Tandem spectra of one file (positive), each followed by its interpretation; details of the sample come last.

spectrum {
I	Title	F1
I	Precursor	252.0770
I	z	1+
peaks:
84.081 : 0.409 (C5H10N+ loss of C4H5N2NaO2S)
104.107 : 0.493 (C5H14NO+ loss of C4HN2NaOS)
120.102 : 0.938 (C5H14NO2+ loss of C4HN2NaS)
149.014 : 0.716 (C5H6N2NaS+ loss of C4H9NO2)
165.009 : 0.990 (C5H6N2NaOS+ loss of C4H9NO)
205.927 : 0.582
216.050 : 0.428
229.928 : 0.938
234.042 : 1.000
252.077 : 0.486 (precursor)
}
Ion C9H15N3NaO2S+, likely [M+Na]+ of C9H15N3O2S; structure open. Likely class: Carboxylic acids and derivatives. This scan alone may not settle the call. (p = 0.91). It comes off at 107 s. Collision energy 30.
Ranked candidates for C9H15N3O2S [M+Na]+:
0.30 Ergothioneine, C[N+](C)(C)C(Cc1cnc([S-])[nH]1)C(=O)O
0.70 none of these

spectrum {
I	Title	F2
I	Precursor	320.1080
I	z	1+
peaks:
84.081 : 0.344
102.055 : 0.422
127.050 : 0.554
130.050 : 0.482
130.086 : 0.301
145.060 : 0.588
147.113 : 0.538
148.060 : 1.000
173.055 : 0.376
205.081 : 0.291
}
Small ions: 173.055 C6H9N2O4+, 147.113 C6H15N2O2+, 145.060 C5H9N2O3+, 130.086 C6H12NO2+, 130.050 C5H8NO3+, 127.050 C5H7N2O2+, 102.055 C4H8NO2+, 84.081 C5H10N+. Commonly read as 84.081 (lysine or pipecolate immonium), though other structures fit. No formula scored well. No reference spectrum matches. It comes off at 108 s. Collision energy 30.

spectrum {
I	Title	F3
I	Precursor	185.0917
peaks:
60.081 : 0.026 (C3H10N+ loss of C5H3NO3)
86.097 : 0.027 (C5H12N+ loss of C3HNO3)
110.084 : 0.100
117.980 : 0.017
126.055 : 0.018 (C6H8NO2+ loss of C2H5NO)
127.032 : 0.048
139.086 : 0.149 (C7H11N2O+ loss of CH2O2)
140.071 : 0.018 (C7H10NO2+ loss of CH3NO)
167.081 : 0.020 (C8H11N2O2+ loss of H2O)
185.092 : 1.000 (precursor)
}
Ion C8H13N2O3+, likely [M+H]+ of C8H12N2O3; structure open. (p = 0.87). It comes off at 107 s. Collision energy 30.
Ranked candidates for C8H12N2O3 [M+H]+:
0.13 3-(2,3-dimethylimidazol-4-yl)-2-hydroxypropanoic acid, Cc1ncc(CC(O)C(=O)O)n1C
0.87 none of these

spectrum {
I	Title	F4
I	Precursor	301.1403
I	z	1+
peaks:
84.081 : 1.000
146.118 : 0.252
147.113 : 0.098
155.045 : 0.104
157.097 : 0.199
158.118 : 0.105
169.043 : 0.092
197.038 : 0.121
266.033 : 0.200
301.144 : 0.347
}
Small ions: 158.118 C8H16NO2+, 147.113 C6H15N2O2+, 146.118 C7H16NO2+, 84.081 C5H10N+. Commonly read as 84.081 (lysine or pipecolate immonium), though other structures fit. No formula scored well. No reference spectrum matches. It comes off at 107 s. Collision energy 30.

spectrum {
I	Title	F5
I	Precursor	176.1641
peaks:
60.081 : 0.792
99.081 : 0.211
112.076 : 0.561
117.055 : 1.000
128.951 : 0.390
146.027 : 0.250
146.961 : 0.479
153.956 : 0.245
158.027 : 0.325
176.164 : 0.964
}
Tentative composition C9H22NO2+. The spectrum may be mixed. It comes off at 107 s. Collision energy 30.

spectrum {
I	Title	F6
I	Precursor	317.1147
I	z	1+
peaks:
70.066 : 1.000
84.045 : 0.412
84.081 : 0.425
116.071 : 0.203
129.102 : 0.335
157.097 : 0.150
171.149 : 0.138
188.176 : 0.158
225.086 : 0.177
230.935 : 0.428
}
Small ions: 116.071 C5H10NO2+, 84.081 C5H10N+, 84.045 C4H6NO+, 70.066 C4H8N+. Commonly read as 84.081 (lysine or pipecolate immonium), 84.045 (glutamate or glutamine fragment), 70.066 (proline immonium), though other structures fit. No formula scored well. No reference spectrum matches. It comes off at 107 s. Collision energy 30.

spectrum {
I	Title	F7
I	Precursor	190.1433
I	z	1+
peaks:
60.081 : 0.231 (C3H10N+ loss of C6H10O3)
69.070 : 0.084 (C5H9+ loss of C4H11NO3)
84.081 : 0.084 (C5H10N+ loss of C4H10O3)
113.060 : 0.089 (C6H9O2+ loss of C3H11NO)
129.102 : 0.087
130.086 : 0.148 (C6H12NO2+ loss of C3H8O)
131.070 : 0.094 (C6H11O3+ loss of C3H9N)
144.138 : 0.043 (C8H18NO+ loss of CH2O2)
149.023 : 0.636
190.144 : 1.000 (precursor)
}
Tentative composition C9H20NO3+. (p = 0.87). It comes off at 106 s. Collision energy 30.

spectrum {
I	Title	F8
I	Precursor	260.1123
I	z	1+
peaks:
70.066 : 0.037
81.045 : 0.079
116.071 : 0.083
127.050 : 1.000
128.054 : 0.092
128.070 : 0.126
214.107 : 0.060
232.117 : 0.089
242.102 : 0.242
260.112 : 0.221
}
Composition C11H18NO6+; not identified further. Another ion of the same compound would help confirm this. Much of the strong signal is not assigned to this ion. It comes off at 108 s. Collision energy 30.

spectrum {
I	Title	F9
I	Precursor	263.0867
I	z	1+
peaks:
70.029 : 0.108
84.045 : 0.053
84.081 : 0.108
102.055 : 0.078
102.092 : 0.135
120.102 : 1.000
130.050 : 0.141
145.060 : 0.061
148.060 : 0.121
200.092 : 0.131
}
Tentative composition C9H15N2O7+. It comes off at 108 s. Collision energy 30.

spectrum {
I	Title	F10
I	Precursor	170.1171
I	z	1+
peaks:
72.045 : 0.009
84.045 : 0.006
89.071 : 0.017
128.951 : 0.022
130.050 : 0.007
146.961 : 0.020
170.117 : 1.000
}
Tentative composition C9H16NO2+. This scan alone may not settle the call. It comes off at 109 s. Collision energy 30.

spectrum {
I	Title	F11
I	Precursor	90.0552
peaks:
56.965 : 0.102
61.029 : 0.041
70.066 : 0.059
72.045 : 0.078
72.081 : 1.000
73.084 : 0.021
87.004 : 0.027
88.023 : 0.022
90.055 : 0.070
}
Composition C3H8NO2+; not identified further. Much of the strong signal is not assigned to this ion. It comes off at 107 s. Collision energy 30.

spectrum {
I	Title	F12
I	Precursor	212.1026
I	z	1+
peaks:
86.097 : 0.150 (C5H12N+ loss of C4H2N2O3)
100.112 : 0.146 (C6H14N+ loss of C3N2O3)
109.076 : 0.383 (C6H9N2+ loss of C3H5NO3)
153.031 : 0.087
153.066 : 0.149 (C7H9N2O2+ loss of C2H5NO)
153.102 : 1.000 (C8H13N2O+ loss of CHNO2)
170.092 : 0.104 (C7H12N3O2+ loss of C2H2O)
188.924 : 0.207
193.930 : 0.245
212.103 : 0.900 (precursor)
}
[M+H]+ of C9H13N3O3; best candidate, uncertain: N-Acetyl-3-methylhistidine, CC(=O)NC(Cc1cncn1C)C(=O)O. Likely class: Carboxylic acids and derivatives. (p = 0.65). It comes off at 108 s. Collision energy 30.
Ranked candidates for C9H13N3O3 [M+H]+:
0.65 N-Acetyl-3-methylhistidine, CC(=O)NC(Cc1cncn1C)C(=O)O
0.35 none of these

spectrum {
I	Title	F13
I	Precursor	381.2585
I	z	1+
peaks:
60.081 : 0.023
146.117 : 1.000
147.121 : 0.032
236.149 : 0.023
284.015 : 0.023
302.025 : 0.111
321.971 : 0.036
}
Ranked ion formulas (unconfirmed): C17H37N2O7+, score 0.13. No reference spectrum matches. It comes off at 106 s. Collision energy 30.

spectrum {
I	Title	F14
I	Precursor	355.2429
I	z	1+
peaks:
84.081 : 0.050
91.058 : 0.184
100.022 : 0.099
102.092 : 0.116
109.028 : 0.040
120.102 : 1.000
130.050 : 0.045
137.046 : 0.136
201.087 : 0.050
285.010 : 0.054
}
Small ions: 137.046 C5H5N4O+, 120.102 C5H14NO2+, 102.092 C5H12NO+. No formula scored well. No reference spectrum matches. It comes off at 108 s. Collision energy 30.

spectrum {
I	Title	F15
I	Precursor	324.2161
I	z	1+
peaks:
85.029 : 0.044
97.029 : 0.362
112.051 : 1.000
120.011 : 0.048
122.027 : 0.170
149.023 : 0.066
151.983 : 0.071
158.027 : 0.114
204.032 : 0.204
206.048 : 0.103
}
Tentative composition C18H30NO4+. The call may need more than this one scan. The spectrum may be mixed. It comes off at 108 s. Collision energy 30.

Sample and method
Organism: Mus musculus
Instrument: Thermo Q Exactive Orbitrap
Study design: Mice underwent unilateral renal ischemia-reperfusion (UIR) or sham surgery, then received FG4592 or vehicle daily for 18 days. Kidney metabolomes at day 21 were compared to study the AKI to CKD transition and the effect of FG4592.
This injection: material: kidney; strain: C57BL/6; treatment: unilateral ischemia-reperfusion (UIR); time: day 21 after surgery; method: positive mode
Title: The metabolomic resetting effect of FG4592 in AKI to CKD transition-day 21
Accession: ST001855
